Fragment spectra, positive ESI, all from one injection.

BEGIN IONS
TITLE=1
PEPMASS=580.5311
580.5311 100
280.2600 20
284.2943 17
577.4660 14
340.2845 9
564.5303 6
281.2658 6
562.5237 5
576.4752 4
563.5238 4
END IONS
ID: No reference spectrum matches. No formula scored well. RT = 13.5 min

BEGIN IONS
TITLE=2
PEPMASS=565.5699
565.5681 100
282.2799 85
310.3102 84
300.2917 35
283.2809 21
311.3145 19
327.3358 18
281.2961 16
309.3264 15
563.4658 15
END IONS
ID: Composition C36H73N2O2+; not identified further. This scan alone may not settle the call. RT = 13.5 min

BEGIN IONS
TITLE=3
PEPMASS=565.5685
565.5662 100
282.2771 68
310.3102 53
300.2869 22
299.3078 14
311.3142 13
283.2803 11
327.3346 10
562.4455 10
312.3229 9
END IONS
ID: [M+H]+ of C36H72N2O2; a weak lead is N-[2-(hexadecanoylamino)ethyl]octadecanamide, CCCCCCCCCCCCCCCCCC(=O)NCCNC(=O)CCCCCCCCCCCCCCC or something close to it. This scan alone may not settle the call. RT = 13.5 min.
Candidates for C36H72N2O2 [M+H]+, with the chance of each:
- 0.69 N-[2-(hexadecanoylamino)ethyl]octadecanamide, CCCCCCCCCCCCCCCCCC(=O)NCCNC(=O)CCCCCCCCCCCCCCC
- 0.31 something else
Peak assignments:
- 282.2771 C18H36NO+
- 300.2869 C18H38NO2+
- 310.3102 C20H40NO+
- 312.3229 C20H42NO+
- 327.3346 C20H43N2O+
- 565.5662 C36H73N2O2+ (precursor)

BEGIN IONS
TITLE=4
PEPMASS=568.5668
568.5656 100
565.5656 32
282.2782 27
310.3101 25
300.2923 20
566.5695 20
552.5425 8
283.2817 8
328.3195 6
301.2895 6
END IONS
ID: Best ion formula, uncertain: C36H74NO3+. This scan alone may not settle the call. RT = 13.5 min

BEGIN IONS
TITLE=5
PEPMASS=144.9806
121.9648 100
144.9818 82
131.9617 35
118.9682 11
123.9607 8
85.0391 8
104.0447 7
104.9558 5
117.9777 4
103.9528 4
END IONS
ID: Reads as inorganic or metal-containing ion. RT = 13.5 min

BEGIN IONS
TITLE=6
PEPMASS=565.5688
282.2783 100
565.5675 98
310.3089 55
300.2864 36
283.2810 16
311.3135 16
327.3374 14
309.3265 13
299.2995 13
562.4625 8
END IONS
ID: [M+H]+ of C36H72N2O2; a weak lead is N-[2-(hexadecanoylamino)ethyl]octadecanamide, CCCCCCCCCCCCCCCCCC(=O)NCCNC(=O)CCCCCCCCCCCCCCC or something close to it. This scan alone may not settle the call. RT = 13.5 min.
Candidates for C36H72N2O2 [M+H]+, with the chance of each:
- 0.69 N-[2-(hexadecanoylamino)ethyl]octadecanamide, CCCCCCCCCCCCCCCCCC(=O)NCCNC(=O)CCCCCCCCCCCCCCC
- 0.31 something else
Peak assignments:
- 282.2783 C18H36NO+
- 300.2864 C18H38NO2+
- 309.3265 C20H41N2+
- 310.3089 C20H40NO+
- 327.3374 C20H43N2O+
- 565.5675 C36H73N2O2+ (precursor)

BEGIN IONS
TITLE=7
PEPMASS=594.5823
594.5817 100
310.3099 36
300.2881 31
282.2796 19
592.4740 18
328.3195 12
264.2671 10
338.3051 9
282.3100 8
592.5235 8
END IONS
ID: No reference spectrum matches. Formula candidates: C38H76NO3+ (score 0.49, explains 49%). RT = 13.5 min

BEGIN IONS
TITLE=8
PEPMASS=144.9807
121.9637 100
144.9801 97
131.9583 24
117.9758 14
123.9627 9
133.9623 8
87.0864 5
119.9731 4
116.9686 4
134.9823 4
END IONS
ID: Reads as inorganic or metal-containing ion. RT = 13.5 min

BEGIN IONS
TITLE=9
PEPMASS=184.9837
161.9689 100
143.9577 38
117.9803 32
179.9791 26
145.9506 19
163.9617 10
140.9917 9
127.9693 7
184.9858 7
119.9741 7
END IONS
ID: Reads as inorganic or metal-containing ion. RT = 13.5 min

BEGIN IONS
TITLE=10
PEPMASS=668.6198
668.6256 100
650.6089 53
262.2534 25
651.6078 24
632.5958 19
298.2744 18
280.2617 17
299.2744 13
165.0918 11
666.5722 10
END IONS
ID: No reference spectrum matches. No formula scored well. Precursor loses H2O to 650.6089, 2 H2O to 632.5958. RT = 13.5 min

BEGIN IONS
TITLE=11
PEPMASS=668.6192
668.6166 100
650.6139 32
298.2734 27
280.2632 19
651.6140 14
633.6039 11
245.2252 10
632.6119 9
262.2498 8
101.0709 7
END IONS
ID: Best ion formula, uncertain: C41H82NO5+. This scan alone may not settle the call. RT = 13.6 min.
Peak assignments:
- 245.2252 C18H29+
- 262.2498 C18H32N+
- 280.2632 C18H34NO+
- 298.2734 C18H36NO2+
- 668.6166 C41H82NO5+ (precursor)

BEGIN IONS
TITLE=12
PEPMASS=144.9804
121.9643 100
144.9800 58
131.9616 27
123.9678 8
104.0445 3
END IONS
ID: Reads as inorganic or metal-containing ion. This scan alone may not settle the call. RT = 13.6 min

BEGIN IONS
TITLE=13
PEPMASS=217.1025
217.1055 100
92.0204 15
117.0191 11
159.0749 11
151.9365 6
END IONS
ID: Reads as inorganic or metal-containing ion. This scan alone may not settle the call. RT = 13.6 min

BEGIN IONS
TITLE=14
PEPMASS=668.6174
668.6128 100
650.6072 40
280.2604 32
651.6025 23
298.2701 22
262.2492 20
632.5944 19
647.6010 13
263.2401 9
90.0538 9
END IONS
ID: A weak lead: Cer 41:1;O4, C41H81NO5, [M+H]+. RT = 13.6 min.
Peak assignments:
- 90.0538 C3H8NO2+
- 262.2492 C18H32N+
- 280.2604 C18H34NO+
- 298.2701 C18H36NO2+
- 632.5944 C41H78NO3+ (2 H2O lost)
- 650.6072 C41H80NO4+ (H2O lost)
- 668.6128 C41H82NO5+ (precursor)

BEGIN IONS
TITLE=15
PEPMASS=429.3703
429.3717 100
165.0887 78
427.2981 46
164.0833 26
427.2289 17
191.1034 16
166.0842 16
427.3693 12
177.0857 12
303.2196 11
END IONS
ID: Best ion formula, uncertain: C29H49O2+. RT = 13.6 min.
Peak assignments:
- 165.0887 C10H13O2+
- 191.1034 C12H15O2+
- 429.3717 C29H49O2+ (precursor)

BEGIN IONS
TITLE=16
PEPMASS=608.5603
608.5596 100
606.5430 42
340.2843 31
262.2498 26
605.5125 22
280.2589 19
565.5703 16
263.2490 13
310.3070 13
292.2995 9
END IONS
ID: Best ion formula, uncertain: C38H74NO4+. RT = 13.6 min

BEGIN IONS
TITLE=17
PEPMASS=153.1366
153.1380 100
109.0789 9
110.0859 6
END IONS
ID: Best ion formula, uncertain: C9H17N2+. This scan alone may not settle the call. RT = 13.7 min

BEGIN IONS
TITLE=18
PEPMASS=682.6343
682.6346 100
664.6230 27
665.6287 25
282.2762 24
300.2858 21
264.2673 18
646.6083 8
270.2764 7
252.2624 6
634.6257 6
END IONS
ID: Likely the lipid Cer 42:1;O4 (C42H83NO5, [M+H]+). RT = 13.7 min.
Peak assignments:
- 264.2673 C18H34N+
- 270.2764 C17H36NO+
- 282.2762 C18H36NO+
- 300.2858 C18H38NO2+
- 646.6083 C42H80NO3+ (2 H2O lost)
- 664.6230 C42H82NO4+ (H2O lost)
- 682.6346 C42H84NO5+ (precursor)

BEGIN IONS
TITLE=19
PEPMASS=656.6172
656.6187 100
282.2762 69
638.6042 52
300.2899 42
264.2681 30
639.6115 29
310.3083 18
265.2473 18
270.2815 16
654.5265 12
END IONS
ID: Likely the lipid Cer 40:0;O4 (C40H81NO5, [M+H]+). RT = 13.7 min.
Peak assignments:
- 264.2681 C18H34N+
- 282.2762 C18H36NO+
- 300.2899 C18H38NO2+
- 310.3083 C20H40NO+
- 638.6042 C40H80NO4+ (H2O lost)
- 656.6187 C40H82NO5+ (precursor)

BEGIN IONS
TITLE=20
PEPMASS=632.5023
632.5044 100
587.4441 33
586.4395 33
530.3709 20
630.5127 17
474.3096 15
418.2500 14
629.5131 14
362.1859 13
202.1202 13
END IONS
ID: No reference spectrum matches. No formula scored well. Precursor loses C2H7N to 587.4441. RT = 13.7 min

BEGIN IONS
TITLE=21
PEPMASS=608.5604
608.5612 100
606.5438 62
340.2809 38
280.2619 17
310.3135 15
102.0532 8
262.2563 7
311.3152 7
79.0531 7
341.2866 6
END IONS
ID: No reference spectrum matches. Formula candidates: C38H74NO4+ (score 0.55, explains 60%). Assuming C38H74NO4+: assigned ions: 340.2809 C20H38NO3+, 280.2619 C18H34NO+, 79.0531 C6H7+. RT = 13.7 min

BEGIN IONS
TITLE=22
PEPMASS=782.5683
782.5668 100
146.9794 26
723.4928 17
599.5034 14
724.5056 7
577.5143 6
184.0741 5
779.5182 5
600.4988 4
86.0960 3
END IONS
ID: Likely the lipid PC 34:1 (C42H82NO8P, [M+Na]+). RT = 13.8 min.
Peak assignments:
- 86.0960 C5H12N+
- 146.9794 C2H5NaO4P+
- 184.0741 C12H10NO+
- 723.4928 C39H73NaO8P+ (C3H9N lost)
- 782.5668 C42H82NNaO8P+ (precursor)

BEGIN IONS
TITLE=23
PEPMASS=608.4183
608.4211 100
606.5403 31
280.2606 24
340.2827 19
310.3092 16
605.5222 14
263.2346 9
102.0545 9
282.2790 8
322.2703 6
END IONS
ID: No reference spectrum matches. No formula scored well. Low-mass fragments fit 102.0545 C4H8NO2+. RT = 13.8 min

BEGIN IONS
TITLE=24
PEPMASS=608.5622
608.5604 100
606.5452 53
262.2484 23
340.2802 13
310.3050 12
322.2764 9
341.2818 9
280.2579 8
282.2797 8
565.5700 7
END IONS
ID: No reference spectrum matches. Formula candidates: C38H74NO4+ (score 0.36, explains 53%). RT = 13.8 min

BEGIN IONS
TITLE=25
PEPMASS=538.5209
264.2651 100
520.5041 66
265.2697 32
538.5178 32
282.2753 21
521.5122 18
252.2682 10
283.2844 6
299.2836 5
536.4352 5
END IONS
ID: A weak lead: Cer 34:1;O2, C34H67NO3, [M+H]+. RT = 13.8 min.
Peak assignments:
- 252.2682 C17H34N+
- 264.2651 C18H34N+
- 282.2753 C18H36NO+
- 520.5041 C34H66NO2+ (H2O lost)
- 538.5178 C34H68NO3+ (precursor)

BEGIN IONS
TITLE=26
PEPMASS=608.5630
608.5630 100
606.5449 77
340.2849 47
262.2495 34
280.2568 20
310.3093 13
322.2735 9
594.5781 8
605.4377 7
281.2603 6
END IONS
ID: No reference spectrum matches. Formula candidates: C38H74NO4+ (score 0.16, explains 63%). RT = 13.8 min

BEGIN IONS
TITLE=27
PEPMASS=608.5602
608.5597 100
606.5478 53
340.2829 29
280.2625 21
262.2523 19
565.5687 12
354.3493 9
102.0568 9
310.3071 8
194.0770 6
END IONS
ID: Best ion formula, uncertain: C38H74NO4+. RT = 13.8 min.
Peak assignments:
- 262.2523 C18H32N+
- 280.2625 C18H34NO+
- 310.3071 C20H40NO+
- 340.2829 C20H38NO3+
- 608.5597 C38H74NO4+ (precursor)

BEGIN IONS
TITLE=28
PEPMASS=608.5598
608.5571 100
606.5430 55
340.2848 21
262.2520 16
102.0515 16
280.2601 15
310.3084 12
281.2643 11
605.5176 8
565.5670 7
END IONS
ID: Best ion formula, uncertain: C38H74NO4+. RT = 13.9 min

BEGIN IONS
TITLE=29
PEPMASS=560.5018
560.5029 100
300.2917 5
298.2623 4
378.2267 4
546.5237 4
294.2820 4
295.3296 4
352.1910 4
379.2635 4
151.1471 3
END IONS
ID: Best ion formula, uncertain: C36H66NO3+. This scan alone may not settle the call. RT = 13.9 min

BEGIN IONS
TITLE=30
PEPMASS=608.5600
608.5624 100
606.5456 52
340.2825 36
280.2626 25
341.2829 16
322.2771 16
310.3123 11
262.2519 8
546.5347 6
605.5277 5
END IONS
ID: Best ion formula, uncertain: C38H74NO4+. RT = 13.9 min

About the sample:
Source: Mus musculus
Instrument: maXis
Health: NASH,lean, adenomas
Antibiotics: none
Method: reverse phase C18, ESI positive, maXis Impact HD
Time: 11 months
Treatment: normal chow diet
Material: feces
Strain: C57Bl/6
Genotype: wild type
Extract: ethanol-water (9:1)
Dataset: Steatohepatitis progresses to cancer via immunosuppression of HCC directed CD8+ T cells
